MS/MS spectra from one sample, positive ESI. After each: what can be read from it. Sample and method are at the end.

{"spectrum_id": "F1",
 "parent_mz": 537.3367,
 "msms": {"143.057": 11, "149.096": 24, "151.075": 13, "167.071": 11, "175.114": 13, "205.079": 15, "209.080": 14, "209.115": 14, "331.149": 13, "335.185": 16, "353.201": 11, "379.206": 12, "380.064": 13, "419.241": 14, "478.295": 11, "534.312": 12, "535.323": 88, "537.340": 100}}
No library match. Formula candidates: C29H49N2O5S+, score 0.26. RT = 255 s

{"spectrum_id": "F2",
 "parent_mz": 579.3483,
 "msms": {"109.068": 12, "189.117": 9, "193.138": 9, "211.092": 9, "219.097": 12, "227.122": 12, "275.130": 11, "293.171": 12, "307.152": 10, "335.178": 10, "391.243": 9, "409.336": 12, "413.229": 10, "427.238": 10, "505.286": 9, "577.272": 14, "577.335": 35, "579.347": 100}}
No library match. Formula: undetermined. RT = 348 s

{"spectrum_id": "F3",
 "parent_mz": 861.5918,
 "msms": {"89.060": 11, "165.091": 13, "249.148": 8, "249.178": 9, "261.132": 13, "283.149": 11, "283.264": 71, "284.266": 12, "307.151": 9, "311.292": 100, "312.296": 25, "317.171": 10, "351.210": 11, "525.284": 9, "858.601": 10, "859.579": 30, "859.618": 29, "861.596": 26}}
Tentative composition C46H85O14+. RT = 544 s

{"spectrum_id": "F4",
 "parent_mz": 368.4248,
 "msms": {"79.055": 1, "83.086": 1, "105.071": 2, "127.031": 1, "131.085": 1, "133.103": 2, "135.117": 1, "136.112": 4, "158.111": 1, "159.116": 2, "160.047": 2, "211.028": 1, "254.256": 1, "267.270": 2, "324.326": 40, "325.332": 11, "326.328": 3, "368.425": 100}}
Tentative composition C25H54N+. A better scan would help confirm this. RT = 398 s

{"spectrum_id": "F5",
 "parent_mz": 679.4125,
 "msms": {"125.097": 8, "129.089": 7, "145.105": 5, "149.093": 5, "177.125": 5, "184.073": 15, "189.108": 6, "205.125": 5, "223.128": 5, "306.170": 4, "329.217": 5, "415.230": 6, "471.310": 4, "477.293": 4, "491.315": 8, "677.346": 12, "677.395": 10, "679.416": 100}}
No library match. Formula: undetermined. By mass alone: 125.097 C8H13O+. RT = 343 s

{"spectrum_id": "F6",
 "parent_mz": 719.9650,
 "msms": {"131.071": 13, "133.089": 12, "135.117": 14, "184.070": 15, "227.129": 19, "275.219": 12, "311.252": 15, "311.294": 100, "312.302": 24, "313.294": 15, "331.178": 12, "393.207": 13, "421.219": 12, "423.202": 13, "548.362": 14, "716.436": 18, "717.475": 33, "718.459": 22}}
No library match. Formula: undetermined. By mass alone: 135.117 C10H15+. RT = 444 s

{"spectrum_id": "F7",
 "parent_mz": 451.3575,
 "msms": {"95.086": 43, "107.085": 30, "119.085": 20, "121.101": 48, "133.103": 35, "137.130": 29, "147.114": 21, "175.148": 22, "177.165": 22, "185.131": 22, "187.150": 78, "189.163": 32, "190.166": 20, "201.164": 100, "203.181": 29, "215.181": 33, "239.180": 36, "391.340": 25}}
[M+H-H2O]+ of C31H48O3; best candidate, uncertain: methyl betulonate, C=C(C)C1CCC2(C(=O)OC)CCC3(C)C(CCC4C5(C)CCC(=O)C(C)(C)C5CCC43C)C12. Class: Prenol lipids. RT = 476 s.
Peaks: 95.086 C7H11+; 107.085 C8H11+; 119.085 C9H11+; 121.101 C9H13+; 175.148 C13H19+; 177.165 C13H21+; 185.131 C14H17+; 201.164 C15H21+; 203.181 C15H23+; 215.181 C16H23+; 239.180 C18H23+
Chance of each structure for C31H48O3 [M+H-H2O]+: 0.70 methyl betulonate, C=C(C)C1CCC2(C(=O)OC)CCC3(C)C(CCC4C5(C)CCC(=O)C(C)(C)C5CCC43C)C12; 0.30 other

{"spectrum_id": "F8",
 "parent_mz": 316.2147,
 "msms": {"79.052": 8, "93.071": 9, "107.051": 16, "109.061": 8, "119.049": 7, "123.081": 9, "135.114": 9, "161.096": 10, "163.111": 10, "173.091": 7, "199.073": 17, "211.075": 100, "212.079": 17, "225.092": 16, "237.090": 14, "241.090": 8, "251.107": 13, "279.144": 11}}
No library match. Formula: undetermined. By mass alone: 123.081 C8H11O+, 93.071 C7H9+. RT = 207 s

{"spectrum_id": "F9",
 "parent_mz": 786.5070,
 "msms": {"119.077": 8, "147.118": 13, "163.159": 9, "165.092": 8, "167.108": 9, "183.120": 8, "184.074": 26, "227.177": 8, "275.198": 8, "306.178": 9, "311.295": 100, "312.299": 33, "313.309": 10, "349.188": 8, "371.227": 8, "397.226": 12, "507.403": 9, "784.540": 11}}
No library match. Formula: undetermined. By mass alone: 167.108 C10H15O2+. RT = 441 s

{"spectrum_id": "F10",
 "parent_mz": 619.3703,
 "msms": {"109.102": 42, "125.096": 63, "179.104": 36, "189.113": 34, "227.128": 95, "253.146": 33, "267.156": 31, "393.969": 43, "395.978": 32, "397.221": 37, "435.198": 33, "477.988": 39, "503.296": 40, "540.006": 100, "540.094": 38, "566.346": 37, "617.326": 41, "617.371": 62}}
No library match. Formula: undetermined. RT = 300 s

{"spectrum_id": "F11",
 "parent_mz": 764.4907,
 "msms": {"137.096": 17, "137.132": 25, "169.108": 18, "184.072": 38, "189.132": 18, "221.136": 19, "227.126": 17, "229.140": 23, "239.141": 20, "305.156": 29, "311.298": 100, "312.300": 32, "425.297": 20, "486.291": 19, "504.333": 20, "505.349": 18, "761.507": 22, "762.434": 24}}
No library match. Formula: undetermined. By mass alone: 169.108 C7H13N4O+. RT = 444 s

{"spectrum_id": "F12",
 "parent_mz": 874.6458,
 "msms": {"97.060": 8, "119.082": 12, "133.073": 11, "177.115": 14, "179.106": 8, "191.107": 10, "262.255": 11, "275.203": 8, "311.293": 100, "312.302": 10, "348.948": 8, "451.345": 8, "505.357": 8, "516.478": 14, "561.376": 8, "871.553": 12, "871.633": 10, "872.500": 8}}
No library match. Formula: undetermined. RT = 478 s

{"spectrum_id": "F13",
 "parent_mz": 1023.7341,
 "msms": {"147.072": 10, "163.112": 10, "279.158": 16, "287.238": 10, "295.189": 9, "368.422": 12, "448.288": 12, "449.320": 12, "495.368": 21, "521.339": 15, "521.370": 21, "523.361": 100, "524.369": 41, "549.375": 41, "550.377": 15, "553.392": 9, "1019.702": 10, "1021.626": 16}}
Tentative composition C56H104NaO14+. A better scan would help confirm this. Much of the strong signal is not assigned to this ion. RT = 465 s

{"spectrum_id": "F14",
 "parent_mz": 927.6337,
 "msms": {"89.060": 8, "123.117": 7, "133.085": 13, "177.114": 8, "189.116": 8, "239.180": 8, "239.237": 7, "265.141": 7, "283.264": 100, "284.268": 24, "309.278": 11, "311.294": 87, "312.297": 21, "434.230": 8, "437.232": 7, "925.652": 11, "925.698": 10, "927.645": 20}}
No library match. Formula: undetermined. By mass alone: 123.117 C9H15+, 89.060 C4H9O2+. RT = 528 s

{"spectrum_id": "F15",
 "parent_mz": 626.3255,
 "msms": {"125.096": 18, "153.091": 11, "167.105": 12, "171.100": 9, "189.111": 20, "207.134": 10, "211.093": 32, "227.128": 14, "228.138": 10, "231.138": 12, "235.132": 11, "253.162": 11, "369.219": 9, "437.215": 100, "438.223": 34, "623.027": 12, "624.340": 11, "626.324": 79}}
Tentative composition C30H50NaO12+. RT = 317 s

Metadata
Species: Homo sapiens
Acquired on: maXis
Preparation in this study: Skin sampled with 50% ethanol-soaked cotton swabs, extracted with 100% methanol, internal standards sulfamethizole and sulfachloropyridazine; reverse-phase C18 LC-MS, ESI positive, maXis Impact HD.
Extract: methanol 100%
Material: face skin swab
Side: Right
Clinical group: transplant recipients, chronic illness
Time: lab visit
Treatment: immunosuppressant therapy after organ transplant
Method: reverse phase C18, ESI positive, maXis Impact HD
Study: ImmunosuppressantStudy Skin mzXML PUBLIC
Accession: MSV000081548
